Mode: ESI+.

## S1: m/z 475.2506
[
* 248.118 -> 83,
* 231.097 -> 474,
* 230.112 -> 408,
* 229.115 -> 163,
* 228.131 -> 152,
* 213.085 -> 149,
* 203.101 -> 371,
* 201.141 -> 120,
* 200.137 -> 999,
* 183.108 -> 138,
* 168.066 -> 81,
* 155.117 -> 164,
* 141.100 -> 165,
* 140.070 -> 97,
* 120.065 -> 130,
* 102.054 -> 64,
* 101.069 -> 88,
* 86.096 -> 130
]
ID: Small ions: 120.065 C4H10NO3+, 102.054 C4H8NO2+, 86.096 C5H12N+. Formula: undetermined. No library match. Retention time: 0.7 min.

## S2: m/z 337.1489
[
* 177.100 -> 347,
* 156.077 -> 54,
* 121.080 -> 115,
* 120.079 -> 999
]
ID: Tentative composition C15H21N4O5+. A better scan would help confirm this. Retention time: 0.9 min.
Fragment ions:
  177.100 C10H13N2O+ loss of C5H8N2O4
  156.077 C6H10N3O2+ loss of C9H11NO3

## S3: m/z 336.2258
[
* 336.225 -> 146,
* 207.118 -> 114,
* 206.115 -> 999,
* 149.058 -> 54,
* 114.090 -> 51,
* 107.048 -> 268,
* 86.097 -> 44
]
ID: Ion C18H30N3O3+, likely [M+H]+ of C18H29N3O3; structure open. Much of the strong signal is not assigned to this ion. Retention time: 1.6 min.

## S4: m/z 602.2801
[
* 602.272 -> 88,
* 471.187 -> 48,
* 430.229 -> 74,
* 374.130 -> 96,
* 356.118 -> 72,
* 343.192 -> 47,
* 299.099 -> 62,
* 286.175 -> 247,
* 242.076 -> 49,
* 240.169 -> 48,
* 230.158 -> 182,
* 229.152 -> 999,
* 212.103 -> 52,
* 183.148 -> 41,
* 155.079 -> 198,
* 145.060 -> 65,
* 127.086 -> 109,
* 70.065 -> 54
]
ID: Small ions: 145.060 C5H9N2O3+, 70.065 C4H8N+. Formula: undetermined. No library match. Retention time: 2.4 min.

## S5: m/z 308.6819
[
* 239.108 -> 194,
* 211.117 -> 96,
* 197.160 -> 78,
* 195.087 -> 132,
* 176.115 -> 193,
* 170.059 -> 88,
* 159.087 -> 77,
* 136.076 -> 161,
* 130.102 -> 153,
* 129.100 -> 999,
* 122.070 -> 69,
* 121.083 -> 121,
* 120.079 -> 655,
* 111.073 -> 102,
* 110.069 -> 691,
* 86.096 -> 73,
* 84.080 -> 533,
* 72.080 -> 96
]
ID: Small ions: 86.096 C5H12N+, 84.080 C5H10N+, 72.080 C4H10N+. Formula: undetermined. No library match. Retention time: 3.0 min.

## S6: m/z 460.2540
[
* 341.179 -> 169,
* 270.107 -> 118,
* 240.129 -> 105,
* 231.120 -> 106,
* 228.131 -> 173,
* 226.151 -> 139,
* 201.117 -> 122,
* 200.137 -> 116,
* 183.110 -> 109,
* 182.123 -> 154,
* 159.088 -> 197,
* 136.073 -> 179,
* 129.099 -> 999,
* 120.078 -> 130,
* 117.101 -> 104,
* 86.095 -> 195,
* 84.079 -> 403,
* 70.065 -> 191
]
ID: Small ions: 117.101 C5H13N2O+, 70.065 C4H8N+. Formula: undetermined. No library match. Retention time: 3.1 min.

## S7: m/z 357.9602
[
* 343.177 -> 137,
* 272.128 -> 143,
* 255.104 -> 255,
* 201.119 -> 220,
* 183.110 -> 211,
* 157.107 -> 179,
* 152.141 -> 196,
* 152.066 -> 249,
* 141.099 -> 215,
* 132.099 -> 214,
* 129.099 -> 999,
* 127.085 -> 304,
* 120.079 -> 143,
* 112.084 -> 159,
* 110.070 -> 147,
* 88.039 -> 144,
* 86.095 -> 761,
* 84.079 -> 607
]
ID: Small ions: 88.039 C3H6NO2+, 86.095 C5H12N+. Formula: undetermined. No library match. Retention time: 3.1 min.

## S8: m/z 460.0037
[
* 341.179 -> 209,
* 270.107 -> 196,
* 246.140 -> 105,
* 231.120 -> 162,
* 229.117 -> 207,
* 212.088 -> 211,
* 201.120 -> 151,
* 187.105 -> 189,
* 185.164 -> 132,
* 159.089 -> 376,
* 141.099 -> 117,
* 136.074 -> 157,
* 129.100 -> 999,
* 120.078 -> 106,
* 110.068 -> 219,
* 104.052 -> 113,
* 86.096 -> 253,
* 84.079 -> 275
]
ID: Small ions: 86.096 C5H12N+. Formula: undetermined. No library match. Retention time: 3.1 min.

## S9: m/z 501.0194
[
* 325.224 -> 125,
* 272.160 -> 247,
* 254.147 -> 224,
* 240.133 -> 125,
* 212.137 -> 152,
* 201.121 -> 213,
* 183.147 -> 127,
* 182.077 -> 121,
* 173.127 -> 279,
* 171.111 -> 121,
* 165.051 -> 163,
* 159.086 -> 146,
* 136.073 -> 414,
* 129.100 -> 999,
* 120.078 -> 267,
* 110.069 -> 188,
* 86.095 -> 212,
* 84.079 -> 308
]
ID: Formula: undetermined. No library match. Retention time: 3.2 min.

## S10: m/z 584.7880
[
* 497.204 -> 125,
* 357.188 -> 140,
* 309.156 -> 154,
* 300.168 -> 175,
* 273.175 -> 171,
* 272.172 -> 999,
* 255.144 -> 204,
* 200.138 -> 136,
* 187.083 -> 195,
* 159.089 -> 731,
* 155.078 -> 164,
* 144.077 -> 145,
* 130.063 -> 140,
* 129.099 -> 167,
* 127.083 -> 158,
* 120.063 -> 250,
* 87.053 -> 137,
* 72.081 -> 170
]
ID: Small ions: 72.081 C4H10N+. Formula: undetermined. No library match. Retention time: 3.2 min.

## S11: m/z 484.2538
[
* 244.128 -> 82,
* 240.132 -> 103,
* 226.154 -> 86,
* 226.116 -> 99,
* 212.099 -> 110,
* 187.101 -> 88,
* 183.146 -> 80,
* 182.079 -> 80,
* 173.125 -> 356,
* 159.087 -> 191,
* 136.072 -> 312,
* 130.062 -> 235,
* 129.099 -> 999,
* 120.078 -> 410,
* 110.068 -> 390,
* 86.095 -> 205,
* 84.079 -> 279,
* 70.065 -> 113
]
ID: Small ions: 86.095 C5H12N+, 70.065 C4H8N+. Formula: undetermined. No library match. Retention time: 3.3 min.

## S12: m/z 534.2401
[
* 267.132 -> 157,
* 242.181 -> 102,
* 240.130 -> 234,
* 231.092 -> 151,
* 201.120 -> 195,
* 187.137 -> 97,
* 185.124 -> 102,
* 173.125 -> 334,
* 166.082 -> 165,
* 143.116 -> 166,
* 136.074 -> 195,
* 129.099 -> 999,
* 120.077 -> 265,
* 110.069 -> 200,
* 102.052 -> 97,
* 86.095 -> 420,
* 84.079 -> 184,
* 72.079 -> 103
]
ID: Small ions: 72.079 C4H10N+. Formula: undetermined. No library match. Retention time: 3.3 min.

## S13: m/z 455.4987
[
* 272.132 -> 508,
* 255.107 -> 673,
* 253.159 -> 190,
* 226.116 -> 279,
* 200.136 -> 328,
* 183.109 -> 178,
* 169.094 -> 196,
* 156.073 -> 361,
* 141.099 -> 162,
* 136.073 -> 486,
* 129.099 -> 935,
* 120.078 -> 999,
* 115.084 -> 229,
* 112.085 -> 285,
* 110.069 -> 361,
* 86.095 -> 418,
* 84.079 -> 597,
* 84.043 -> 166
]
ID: Small ions: 86.095 C5H12N+, 84.079 C5H10N+. Formula: undetermined. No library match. Retention time: 3.3 min.

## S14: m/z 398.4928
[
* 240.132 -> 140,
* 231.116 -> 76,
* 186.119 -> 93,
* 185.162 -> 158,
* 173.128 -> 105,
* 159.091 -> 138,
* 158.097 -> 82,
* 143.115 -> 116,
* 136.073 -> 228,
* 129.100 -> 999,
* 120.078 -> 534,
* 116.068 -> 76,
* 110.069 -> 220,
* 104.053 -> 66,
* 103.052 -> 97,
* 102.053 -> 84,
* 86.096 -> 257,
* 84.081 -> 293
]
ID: Small ions: 158.097 C11H12N+, 86.096 C5H12N+, 84.081 C5H10N+. Formula: undetermined. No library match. Retention time: 3.3 min.

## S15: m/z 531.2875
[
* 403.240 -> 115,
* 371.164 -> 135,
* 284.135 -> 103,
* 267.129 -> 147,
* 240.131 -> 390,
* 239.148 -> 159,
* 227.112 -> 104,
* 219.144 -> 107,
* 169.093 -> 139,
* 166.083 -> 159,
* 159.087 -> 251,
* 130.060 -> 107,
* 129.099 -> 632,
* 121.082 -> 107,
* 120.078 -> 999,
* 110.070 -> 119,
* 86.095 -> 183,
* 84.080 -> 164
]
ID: Small ions: 84.080 C5H10N+. Formula: undetermined. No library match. Retention time: 3.4 min.

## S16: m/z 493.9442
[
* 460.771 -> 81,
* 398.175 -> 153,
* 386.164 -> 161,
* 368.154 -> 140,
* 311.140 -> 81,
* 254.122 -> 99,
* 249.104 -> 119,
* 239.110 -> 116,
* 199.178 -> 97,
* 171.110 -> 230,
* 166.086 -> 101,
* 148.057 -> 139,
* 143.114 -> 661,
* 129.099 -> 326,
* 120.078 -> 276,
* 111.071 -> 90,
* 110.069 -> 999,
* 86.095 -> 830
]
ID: Formula: undetermined. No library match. Retention time: 3.5 min.

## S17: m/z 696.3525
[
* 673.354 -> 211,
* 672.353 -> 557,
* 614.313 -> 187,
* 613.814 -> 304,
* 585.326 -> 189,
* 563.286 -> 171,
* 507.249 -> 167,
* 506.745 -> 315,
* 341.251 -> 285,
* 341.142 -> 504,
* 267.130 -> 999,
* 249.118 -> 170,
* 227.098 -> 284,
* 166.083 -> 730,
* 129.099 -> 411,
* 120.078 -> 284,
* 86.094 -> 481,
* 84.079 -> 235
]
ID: Formula: undetermined. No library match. Retention time: 3.6 min.

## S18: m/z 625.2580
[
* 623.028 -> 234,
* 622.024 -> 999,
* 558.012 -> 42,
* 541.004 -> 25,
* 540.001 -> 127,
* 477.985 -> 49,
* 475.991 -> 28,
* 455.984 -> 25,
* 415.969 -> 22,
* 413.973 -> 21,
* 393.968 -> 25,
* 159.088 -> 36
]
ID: Tentative composition C36H37N2O8+. Much of the strong signal is not assigned to this ion. Retention time: 3.7 min.

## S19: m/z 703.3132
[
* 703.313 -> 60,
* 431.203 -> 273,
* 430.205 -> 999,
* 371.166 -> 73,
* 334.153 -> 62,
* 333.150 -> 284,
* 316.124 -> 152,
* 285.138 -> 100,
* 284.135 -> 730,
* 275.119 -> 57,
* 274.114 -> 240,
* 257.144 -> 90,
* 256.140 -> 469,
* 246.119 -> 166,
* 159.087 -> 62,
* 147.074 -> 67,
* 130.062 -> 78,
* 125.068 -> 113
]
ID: Likely NC(=O)CCC(NC(=O)C(Cc1c[nH]c2ccccc12)NC(=O)C1CCCN1C(=O)C(Cc1c[nH]c2ccccc12)NC(=O)C(N)CO)C(=O)O or a close isomer (C35H42N8O8, [M+H]+). Retention time: 3.8 min.
Ranked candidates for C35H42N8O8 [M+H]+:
  NC(=O)CCC(NC(=O)C(Cc1c[nH]c2ccccc12)NC(=O)C1CCCN1C(=O)C(Cc1c[nH]c2ccccc12)NC(=O)C(N)CO)C(=O)O (0.73)
  none of these (0.27)
Fragment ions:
  703.313 C35H43N8O8+ (precursor)
  316.124 C11H18N5O6+
  274.114 C9H16N5O5+
  246.119 C8H16N5O4+
  159.087 C5H11N4O2+
  130.062 C4H8N3O2+

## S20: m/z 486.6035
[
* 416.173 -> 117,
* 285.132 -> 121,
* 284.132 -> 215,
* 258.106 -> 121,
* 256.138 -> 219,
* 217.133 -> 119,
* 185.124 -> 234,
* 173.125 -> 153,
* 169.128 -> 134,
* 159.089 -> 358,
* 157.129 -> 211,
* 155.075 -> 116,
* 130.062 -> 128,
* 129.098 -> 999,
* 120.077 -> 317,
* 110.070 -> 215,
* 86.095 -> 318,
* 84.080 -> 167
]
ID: Small ions: 86.095 C5H12N+, 84.080 C5H10N+. Formula: undetermined. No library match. Retention time: 3.9 min.

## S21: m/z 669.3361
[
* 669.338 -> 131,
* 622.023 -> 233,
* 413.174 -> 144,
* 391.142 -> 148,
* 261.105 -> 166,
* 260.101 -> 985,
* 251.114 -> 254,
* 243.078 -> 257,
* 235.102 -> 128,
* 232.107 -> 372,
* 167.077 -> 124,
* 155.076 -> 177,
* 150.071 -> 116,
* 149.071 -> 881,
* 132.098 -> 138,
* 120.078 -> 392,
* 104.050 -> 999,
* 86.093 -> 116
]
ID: Small ions: 104.050 C7H6N+. Formula: undetermined. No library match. Retention time: 4.1 min.

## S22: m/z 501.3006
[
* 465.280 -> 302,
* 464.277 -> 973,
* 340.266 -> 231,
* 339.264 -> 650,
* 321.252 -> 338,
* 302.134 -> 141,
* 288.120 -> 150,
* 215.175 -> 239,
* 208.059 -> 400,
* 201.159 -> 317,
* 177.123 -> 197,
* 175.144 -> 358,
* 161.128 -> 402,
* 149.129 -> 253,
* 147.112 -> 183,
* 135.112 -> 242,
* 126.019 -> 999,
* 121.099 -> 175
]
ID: Tentative composition C22H41N6O7+. This spectrum alone may not be enough to confirm it. Retention time: 4.2 min.
Fragment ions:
  339.264 C19H35N2O3+ loss of C3H6N4O4
  321.252 C19H33N2O2+ loss of C3H8N4O5
  302.134 C12H20N3O6+ loss of C10H21N3O
  215.175 C11H23N2O2+
  208.059 C10H10NO4+
  201.159 C10H21N2O2+
  177.123 C7H17N2O3+
  175.144 C8H19N2O2+
  161.128 C7H17N2O2+
  149.129 C6H17N2O2+
  147.112 C6H15N2O2+
  135.112 C5H15N2O2+
  126.019 C5H4NO3+

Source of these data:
Organism: Mus musculus
Instrument: impact
Study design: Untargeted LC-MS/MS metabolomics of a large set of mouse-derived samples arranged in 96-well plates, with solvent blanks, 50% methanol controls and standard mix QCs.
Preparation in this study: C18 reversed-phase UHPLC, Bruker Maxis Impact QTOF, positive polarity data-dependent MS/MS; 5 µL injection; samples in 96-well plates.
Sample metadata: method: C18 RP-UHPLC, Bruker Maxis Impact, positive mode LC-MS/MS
